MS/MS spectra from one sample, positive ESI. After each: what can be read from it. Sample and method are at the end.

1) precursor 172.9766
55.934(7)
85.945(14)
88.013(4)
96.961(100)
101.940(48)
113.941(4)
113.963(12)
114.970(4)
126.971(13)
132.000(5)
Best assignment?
Reads as inorganic or metal-containing ion. Eluted at 4.5 min.

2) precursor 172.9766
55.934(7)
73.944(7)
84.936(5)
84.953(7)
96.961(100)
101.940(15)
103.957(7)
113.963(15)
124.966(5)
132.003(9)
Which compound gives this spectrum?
Reads as inorganic or metal-containing ion. Eluted at 4.5 min.

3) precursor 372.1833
109.063(18)
167.050(9)
187.146(10)
223.148(11) "C17H19+"
228.068(16) "C10H14NO3S+"
233.154(13) "C15H21O2+"
245.046(8)
259.129(9)
354.173(100) "C18H28NO4S+ (loss of H2O)"
372.182(37) "precursor"
Identity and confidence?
Tentative composition C18H30NO5S+. A better scan would help confirm this. Eluted at 4.5 min.

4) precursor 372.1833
56.048(100) "C3H6N+"
86.004(93)
97.064(58) "C6H9O+"
99.025(58) "C5H7S+"
109.065(46) "C7H9O+"
131.086(66) "C10H11+"
141.035(59)
145.101(62) "C11H13+"
166.068(93) "C9H12NS+"
228.088(68)
Annotation?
Tentative composition C18H30NO5S+. A better scan would help confirm this. Eluted at 4.5 min.

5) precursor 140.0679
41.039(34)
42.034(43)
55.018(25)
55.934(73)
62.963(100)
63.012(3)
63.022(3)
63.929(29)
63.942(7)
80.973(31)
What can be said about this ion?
Tentative composition C5H11NNaO2+. A better scan would help confirm this. Some main peaks are unassigned, so the spectrum may be mixed. Eluted at 4.5 min.

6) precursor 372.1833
67.053(89) "C5H7+"
81.070(77) "C6H9+"
86.006(47) "C3H4NS+"
95.085(70) "C7H11+"
97.065(100) "C6H9O+"
105.070(82) "C8H9+"
108.080(59) "C7H10N+"
119.085(86) "C9H11+"
123.027(56) "C7H7S+"
171.116(45) "C13H15+"
What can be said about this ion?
Tentative composition C18H30NO5S+. A better scan would help confirm this. Eluted at 4.5 min.

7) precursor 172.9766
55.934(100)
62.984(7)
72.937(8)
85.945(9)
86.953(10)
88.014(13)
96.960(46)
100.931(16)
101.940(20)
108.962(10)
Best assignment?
Reads as inorganic or metal-containing ion. Eluted at 4.5 min.

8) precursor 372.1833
43.017(49) "C2H3O+"
67.054(46) "C5H7+"
79.054(67) "C6H7+"
81.070(92) "C6H9+"
86.006(61) "C3H4NS+"
105.069(65) "C8H9+"
107.085(89) "C8H11+"
109.065(50) "C7H9O+"
109.101(100) "C8H13+"
139.020(53) "C7H7OS+"
What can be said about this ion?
Tentative composition C18H30NO5S+. Eluted at 4.4 min.

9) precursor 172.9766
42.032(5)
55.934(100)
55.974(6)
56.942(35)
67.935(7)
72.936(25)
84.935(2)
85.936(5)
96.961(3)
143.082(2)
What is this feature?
Reads as inorganic or metal-containing ion. Eluted at 4.5 min.

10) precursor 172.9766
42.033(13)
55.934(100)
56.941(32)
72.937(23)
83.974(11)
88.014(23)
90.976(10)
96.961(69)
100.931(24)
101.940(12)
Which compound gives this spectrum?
Reads as inorganic or metal-containing ion. Eluted at 4.5 min.

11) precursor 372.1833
62.061(49) "C2H8NO+"
97.065(75) "C6H9O+"
98.096(46) "C6H12N+"
109.064(93) "C7H9O+"
117.069(63) "C9H9+"
119.086(41) "C9H11+"
182.062(100)
212.073(100) "C10H14NO2S+"
236.074(69)
354.173(97) "C18H28NO4S+ (loss of H2O)"
Annotation?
The ion is C18H30NO5S+. A better scan would help confirm this. Eluted at 4.5 min.

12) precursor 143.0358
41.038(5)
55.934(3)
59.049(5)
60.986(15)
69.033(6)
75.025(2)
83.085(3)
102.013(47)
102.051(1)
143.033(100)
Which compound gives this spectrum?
By mass alone: 41.038 C3H5+. Eluted at 4.5 min.

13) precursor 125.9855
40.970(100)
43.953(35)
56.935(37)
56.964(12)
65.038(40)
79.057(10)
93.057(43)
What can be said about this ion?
Reads as inorganic or metal-containing ion. Eluted at 4.5 min.

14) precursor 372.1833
109.064(3)
109.102(3)
187.148(3)
215.143(9) "C15H19O+"
228.069(19) "C10H14NO3S+"
233.154(4) "C15H21O2+"
336.163(11)
354.173(100) "C18H28NO4S+ (loss of H2O)"
355.179(4)
372.183(34) "precursor"
Best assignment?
Tentative composition C18H30NO5S+. A better scan would help confirm this. Eluted at 4.5 min.

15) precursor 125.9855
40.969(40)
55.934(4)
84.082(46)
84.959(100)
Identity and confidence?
Reads as inorganic or metal-containing ion. Eluted at 4.5 min.

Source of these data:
Organism: Aspergillus section Flavi
Acquired on: Agilent Quadrupole Time-of-Flight LC/MS
Preparation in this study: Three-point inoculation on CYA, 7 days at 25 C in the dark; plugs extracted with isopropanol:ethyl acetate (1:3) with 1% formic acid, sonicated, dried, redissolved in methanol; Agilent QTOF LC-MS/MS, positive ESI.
Medium: Czapek yeast agar (CYA)
Time: 7 days
Material: agar culture plugs
Extract: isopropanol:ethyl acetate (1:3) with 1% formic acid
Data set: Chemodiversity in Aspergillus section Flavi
